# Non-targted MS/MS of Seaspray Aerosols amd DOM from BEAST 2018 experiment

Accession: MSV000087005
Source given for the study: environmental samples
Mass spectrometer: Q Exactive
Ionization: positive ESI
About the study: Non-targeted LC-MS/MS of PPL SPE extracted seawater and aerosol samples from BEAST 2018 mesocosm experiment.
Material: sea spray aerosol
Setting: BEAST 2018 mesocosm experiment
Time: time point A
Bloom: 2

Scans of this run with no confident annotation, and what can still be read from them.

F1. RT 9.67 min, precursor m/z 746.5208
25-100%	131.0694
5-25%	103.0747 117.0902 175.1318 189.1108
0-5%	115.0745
Likely formula C36H72O14 ([M+NH4]+, ion C36H76NO14+).
Peak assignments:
189.1108 C9H17O4+
175.1318 C9H19O3+
131.0694 C6H11O3+
117.0902 C6H13O2+
115.0745 C6H11O2+
103.0747 C5H11O2+
Candidates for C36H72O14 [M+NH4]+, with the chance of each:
CC(O)COC(C)COC(C)COC(C)COC(C)COC(C)COC(C)COC(C)COC(C)COC(C)COC(C)COC(C)C(=O)O (in silico), p=0.10
CC(O)COC(C)COC(C)COC(C)COC(C)COC(C)COC(C)COC(C)COC(C)COC(C)COC(C)COCCC(=O)O, p=0.05
other, p=0.85

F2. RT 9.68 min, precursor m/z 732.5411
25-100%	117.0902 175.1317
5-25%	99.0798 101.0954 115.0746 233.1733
Likely PPG (12), CC(O)COC(C)COC(C)COC(C)COC(C)COC(C)COC(C)COC(C)COC(C)COC(C)COC(C)COC(C)CO (C36H74O13, [M+NH4]+). Likely class: Organooxygen compounds.
Peak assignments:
233.1733 C12H25O4+
175.1317 C9H19O3+
117.0902 C6H13O2+
115.0746 C6H11O2+
101.0954 C6H13O+
99.0798 C6H11O+
Candidates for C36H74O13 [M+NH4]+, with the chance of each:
PPG (12), CC(O)COC(C)COC(C)COC(C)COC(C)COC(C)COC(C)COC(C)COC(C)COC(C)COC(C)COC(C)CO, p=0.89
other, p=0.11

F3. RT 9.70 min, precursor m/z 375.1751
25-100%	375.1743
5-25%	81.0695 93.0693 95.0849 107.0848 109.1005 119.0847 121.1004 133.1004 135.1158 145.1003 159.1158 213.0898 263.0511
Likely formula C19H28O6 ([M+Na]+, ion C19H28NaO6+).
Peak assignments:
375.1743 C19H28NaO6+ (precursor)
263.0511 C11H12NaO6+
159.1158 C12H15+
145.1003 C11H13+
135.1158 C10H15+
133.1004 C10H13+
121.1004 C9H13+
119.0847 C9H11+
109.1005 C8H13+
107.0848 C8H11+
95.0849 C7H11+
93.0693 C7H9+
81.0695 C6H9+

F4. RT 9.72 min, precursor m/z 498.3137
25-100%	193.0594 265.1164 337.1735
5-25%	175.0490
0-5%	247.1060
Ion formula probably C25H44N3O7+.
Peak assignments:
337.1735 C17H25N2O5+
265.1164 C13H17N2O4+
247.1060 C13H15N2O3+
193.0594 C9H9N2O3+
175.0490 C9H7N2O2+

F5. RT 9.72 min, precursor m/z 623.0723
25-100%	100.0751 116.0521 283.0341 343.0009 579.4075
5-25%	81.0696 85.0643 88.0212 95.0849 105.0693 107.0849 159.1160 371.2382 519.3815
By mass alone: 159.1160 C12H15+, 107.0849 C8H11+, 105.0693 C8H9+, 100.0751 C5H10NO+, 95.0849 C7H11+, 85.0643 C5H9O+, 81.0696 C6H9+. No confident formula. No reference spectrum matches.

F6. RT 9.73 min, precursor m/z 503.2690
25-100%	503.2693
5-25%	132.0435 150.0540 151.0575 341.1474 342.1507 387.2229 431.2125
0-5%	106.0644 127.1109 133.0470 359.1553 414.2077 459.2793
Neutral losses: CO2 to 459.2793. By mass alone: 127.1109 C8H15O+, 106.0644 C7H8N+. No confident formula. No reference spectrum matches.

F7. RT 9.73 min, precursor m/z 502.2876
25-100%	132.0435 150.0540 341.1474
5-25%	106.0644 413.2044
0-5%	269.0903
Ion formula probably C27H40N3O6+.
Peak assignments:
413.2044 C23H29N2O5+ (loss of C4H11NO)
341.1474 C19H21N2O4+
269.0903 C15H13N2O3+
150.0540 C8H8NO2+
132.0435 C8H6NO+
106.0644 C7H8N+

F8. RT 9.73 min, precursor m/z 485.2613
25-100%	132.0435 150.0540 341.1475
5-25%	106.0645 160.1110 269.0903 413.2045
Ion formula probably C27H37N2O6+.
Peak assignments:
413.2045 C23H29N2O5+ (loss of C4H8O)
341.1475 C19H21N2O4+
269.0903 C15H13N2O3+
160.1110 C11H14N+
150.0540 C8H8NO2+
132.0435 C8H6NO+
106.0645 C7H8N+

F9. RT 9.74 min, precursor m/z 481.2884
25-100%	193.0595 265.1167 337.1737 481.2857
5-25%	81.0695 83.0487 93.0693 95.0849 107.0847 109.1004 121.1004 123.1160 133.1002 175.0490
By mass alone: 133.1002 C10H13+, 123.1160 C9H15+, 121.1004 C9H13+, 109.1004 C8H13+, 107.0847 C8H11+, 95.0849 C7H11+, 93.0693 C7H9+, 83.0487 C5H7O+, 81.0695 C6H9+. Tentative formulas, best first: C25H41N2O7+ 0.21. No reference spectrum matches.

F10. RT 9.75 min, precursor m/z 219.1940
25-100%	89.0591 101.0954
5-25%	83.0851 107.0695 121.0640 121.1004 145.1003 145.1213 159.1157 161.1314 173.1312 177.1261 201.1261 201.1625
Tentatively 1-[2-(2-butoxyethoxy)ethoxy]butane, CCCCOCCOCCOCCCC or a related isomer (C12H26O3, [M+H]+). Likely class: Organooxygen compounds.
Peak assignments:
145.1213 C8H17O2+ (loss of C4H10O)
121.1004 C9H13+ (loss of C3H14O3)
107.0695 C4H11O3+
101.0954 C6H13O+
83.0851 C6H11+

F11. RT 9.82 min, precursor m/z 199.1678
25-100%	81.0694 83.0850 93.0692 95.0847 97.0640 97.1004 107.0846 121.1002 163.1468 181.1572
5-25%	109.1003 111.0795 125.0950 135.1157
[M+H]+ of C12H22O2; best candidate, uncertain: 5-Dodecanolide, CCCCCCCC1CCCC(=O)O1. Likely class: Lactones.
Peak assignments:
181.1572 C12H21O+ (loss of H2O)
163.1468 C12H19+ (loss of 2 H2O)
135.1157 C10H15+ (loss of C2H8O2)
125.0950 C8H13O+ (loss of C4H10O)
121.1002 C9H13+ (loss of C3H10O2)
111.0795 C7H11O+ (loss of C5H12O)
109.1003 C8H13+ (loss of C4H10O2)
107.0846 C8H11+ (loss of C4H12O2)
97.1004 C7H13+
97.0640 C6H9O+
95.0847 C7H11+
93.0692 C7H9+
83.0850 C6H11+
81.0694 C6H9+
Candidates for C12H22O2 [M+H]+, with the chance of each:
5-Dodecanolide, CCCCCCCC1CCCC(=O)O1, p=0.61
gamma-Dodecalactone, CCCCCCCCC1CCC(=O)O1, p=0.05
7-Hexyloxepan-2-one, CCCCCCC1CCCCC(=O)O1, p=0.05
other, p=0.29

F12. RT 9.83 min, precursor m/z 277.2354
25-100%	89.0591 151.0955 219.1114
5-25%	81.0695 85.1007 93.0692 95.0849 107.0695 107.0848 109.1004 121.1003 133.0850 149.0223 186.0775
[M+H]+ of C15H32O4; best candidate, uncertain: 2-[2-(2-nonoxyethoxy)ethoxy]ethanol, CCCCCCCCCOCCOCCOCCO.
Peak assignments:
151.0955 C6H15O4+
121.1003 C9H13+
109.1004 C8H13+
107.0848 C8H11+
107.0695 C4H11O3+
95.0849 C7H11+
93.0692 C7H9+
85.1007 C6H13+
81.0695 C6H9+
Candidates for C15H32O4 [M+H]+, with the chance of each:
2-[2-(2-nonoxyethoxy)ethoxy]ethanol, CCCCCCCCCOCCOCCOCCO, p=0.61
other, p=0.39

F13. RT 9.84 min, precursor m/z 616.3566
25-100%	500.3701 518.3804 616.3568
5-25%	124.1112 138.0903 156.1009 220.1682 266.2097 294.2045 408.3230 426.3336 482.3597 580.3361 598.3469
Likely formula C31H54NO9P ([M+H]+, ion C31H55NO9P+). This ion alone may not settle the call.
Peak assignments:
616.3568 C31H55NO9P+ (precursor)
598.3469 C31H53NO8P+ (loss of H2O)
580.3361 C31H51NO7P+ (loss of 2 H2O)
518.3804 C31H52NO5+ (loss of H3PO4)
426.3336 C28H44NO2+
408.3230 C28H42NO+
294.2045 C17H28NO3+
266.2097 C16H28NO2+
220.1682 C14H22NO+
156.1009 C8H14NO2+
138.0903 C8H12NO+
124.1112 C8H14N+

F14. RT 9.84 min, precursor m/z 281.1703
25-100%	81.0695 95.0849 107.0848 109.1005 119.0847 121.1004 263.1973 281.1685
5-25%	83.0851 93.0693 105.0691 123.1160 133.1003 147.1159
By mass alone: 123.1160 C9H15+, 109.1005 C8H13+, 95.0849 C7H11+, 83.0851 C6H11+, 81.0695 C6H9+. Tentative formulas, best first: C14H26NaO4+ 0.09. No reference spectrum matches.

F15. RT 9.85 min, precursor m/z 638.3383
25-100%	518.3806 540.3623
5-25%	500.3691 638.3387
Likely formula C31H54NO9P ([M+Na]+, ion C31H54NNaO9P+).
Peak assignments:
638.3387 C31H54NNaO9P+ (precursor)
540.3623 C31H51NNaO5+ (loss of H3PO4)
500.3691 C29H51NNaO4+

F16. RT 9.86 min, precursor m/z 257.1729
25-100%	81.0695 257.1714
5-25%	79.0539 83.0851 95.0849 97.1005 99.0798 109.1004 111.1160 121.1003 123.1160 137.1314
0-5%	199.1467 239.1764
Tentative formulas, best first: C14H25O4+ 0.68. Under C14H25O4+: main product ions: 137.1314 C10H17+, 123.1160 C9H15+, 121.1003 C9H13+, 111.1160 C8H15+, 109.1004 C8H13+, 99.0798 C6H11O+, 97.1005 C7H13+, 95.0849 C7H11+, 83.0851 C6H11+, 81.0695 C6H9+, 79.0539 C6H7+. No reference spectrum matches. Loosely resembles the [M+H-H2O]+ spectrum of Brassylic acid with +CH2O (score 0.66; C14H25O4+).

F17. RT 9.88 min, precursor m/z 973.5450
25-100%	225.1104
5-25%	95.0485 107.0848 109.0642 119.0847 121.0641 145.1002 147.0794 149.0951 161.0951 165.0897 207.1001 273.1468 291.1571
By mass alone: 149.0951 C10H13O+, 145.1002 C11H13+, 121.0641 C8H9O+, 119.0847 C9H11+, 109.0642 C7H9O+, 107.0848 C8H11+, 95.0485 C6H7O+. No confident formula. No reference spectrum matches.

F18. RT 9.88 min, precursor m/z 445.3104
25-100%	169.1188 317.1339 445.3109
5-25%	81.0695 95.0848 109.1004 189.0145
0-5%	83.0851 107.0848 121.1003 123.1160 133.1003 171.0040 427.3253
Ion formula C22H46NaO7+; adduct and structure open. This ion alone may not settle the call.

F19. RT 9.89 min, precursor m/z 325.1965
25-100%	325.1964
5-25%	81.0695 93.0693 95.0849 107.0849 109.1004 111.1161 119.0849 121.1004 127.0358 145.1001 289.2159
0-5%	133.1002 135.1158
By mass alone: 145.1001 C11H13+, 135.1158 C10H15+, 133.1002 C10H13+, 121.1004 C9H13+, 119.0849 C9H11+, 111.1161 C8H15+, 109.1004 C8H13+, 107.0849 C8H11+, 95.0849 C7H11+, 93.0693 C7H9+, 81.0695 C6H9+. Tentative formulas, best first: C16H30NaO5+ 0.10. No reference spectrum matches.

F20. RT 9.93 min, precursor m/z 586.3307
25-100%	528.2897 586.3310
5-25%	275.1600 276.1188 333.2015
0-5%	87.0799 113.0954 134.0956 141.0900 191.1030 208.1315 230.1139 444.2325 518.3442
Ion formula probably C31H49NNaO8+.
Peak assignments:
586.3310 C31H49NNaO8+ (precursor)
528.2897 C28H43NNaO7+ (loss of C3H6O)
518.3442 C30H48NO6+ (loss of CHNaO2)
444.2325 C23H35NNaO6+
333.2015 C18H30NaO4+
276.1188 C13H19NNaO4+
275.1600 C15H24NaO3+
230.1139 C12H17NNaO2+
208.1315 C12H18NO2+
191.1030 C10H16NaO2+
141.0900 C8H13O2+
134.0956 C9H12N+
113.0954 C7H13O+
87.0799 C5H11O+

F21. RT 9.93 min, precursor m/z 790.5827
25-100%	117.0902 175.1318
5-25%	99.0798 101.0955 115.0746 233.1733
Likely CC(O)COC(C)COC(C)COC(C)COC(C)COC(C)COC(C)COC(C)COC(C)COC(C)COC(C)COC(C)COC(C)CO (C39H80O14, [M+NH4]+). Likely class: Organooxygen compounds.
Peak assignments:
233.1733 C12H25O4+
175.1318 C9H19O3+
117.0902 C6H13O2+
115.0746 C6H11O2+
101.0955 C6H13O+
99.0798 C6H11O+
Candidates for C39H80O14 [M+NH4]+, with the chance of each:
CC(O)COC(C)COC(C)COC(C)COC(C)COC(C)COC(C)COC(C)COC(C)COC(C)COC(C)COC(C)COC(C)CO, p=0.76
other, p=0.24

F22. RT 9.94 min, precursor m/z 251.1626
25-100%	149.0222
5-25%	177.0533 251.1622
Ion formula C15H23O3+; adduct and structure open. This scan alone may not settle the call. Much of the strong signal is not assigned to this ion.

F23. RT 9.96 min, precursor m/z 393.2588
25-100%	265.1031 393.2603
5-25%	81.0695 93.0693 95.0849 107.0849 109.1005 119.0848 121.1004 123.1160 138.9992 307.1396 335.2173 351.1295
Ion formula probably C23H37O5+.

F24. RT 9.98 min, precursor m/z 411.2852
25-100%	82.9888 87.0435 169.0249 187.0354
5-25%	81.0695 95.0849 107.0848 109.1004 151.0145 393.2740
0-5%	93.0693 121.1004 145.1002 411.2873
Ion formula probably C19H43N2O5S+. This ion alone may not settle the call.

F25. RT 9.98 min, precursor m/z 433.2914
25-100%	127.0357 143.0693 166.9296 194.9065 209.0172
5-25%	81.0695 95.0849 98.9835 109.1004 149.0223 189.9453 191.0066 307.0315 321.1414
By mass alone: 143.0693 C7H11O3+, 109.1004 C8H13+, 95.0849 C7H11+, 81.0695 C6H9+. No confident formula. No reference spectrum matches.

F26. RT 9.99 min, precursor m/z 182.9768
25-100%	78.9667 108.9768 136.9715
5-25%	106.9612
[M+H]+ of C4H6O4S2; best candidate, uncertain: 2-(carboxymethyldisulfanyl)acetic acid, O=C(O)CSSCC(=O)O. Likely class: Carboxylic acids and derivatives.
Peak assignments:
136.9715 C3H5O2S2+ (loss of CH2O2)
108.9768 C2H5OS2+ (loss of C2H2O3)
106.9612 C2H3OS2+ (loss of C2H4O3)
78.9667 CH3S2+
Candidates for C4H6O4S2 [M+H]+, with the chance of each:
2-(carboxymethyldisulfanyl)acetic acid, O=C(O)CSSCC(=O)O, p=0.56
(2-sulfanylacetyl)sulfanyl 2-hydroxyacetate, O=C(CO)OSC(=O)CS, p=0.03
other, p=0.41

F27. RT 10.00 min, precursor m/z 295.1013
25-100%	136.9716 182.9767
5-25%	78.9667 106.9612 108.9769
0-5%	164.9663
Likely formula C12H22O4S2 ([M+H]+, ion C12H23O4S2+).
Peak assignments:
182.9767 C4H7O4S2+
164.9663 C4H5O3S2+
136.9716 C3H5O2S2+
108.9769 C2H5OS2+
106.9612 C2H3OS2+
78.9667 CH3S2+

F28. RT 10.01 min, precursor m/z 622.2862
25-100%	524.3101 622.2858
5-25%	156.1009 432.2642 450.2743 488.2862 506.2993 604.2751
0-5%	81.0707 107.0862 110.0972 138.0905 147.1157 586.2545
Neutral losses: H2O to 604.2751, H3PO4 to 524.3101. By mass alone: 156.1009 C8H14NO2+, 147.1157 C11H15+, 138.0905 C8H12NO+. No confident formula. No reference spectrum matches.

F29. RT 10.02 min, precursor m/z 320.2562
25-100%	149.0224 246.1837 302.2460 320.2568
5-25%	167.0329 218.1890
Likely formula C20H33NO2 ([M+H]+, ion C20H34NO2+).
Peak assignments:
320.2568 C20H34NO2+ (precursor)
302.2460 C20H32NO+ (loss of H2O)
246.1837 C16H24NO+ (loss of C4H10O)
218.1890 C15H24N+
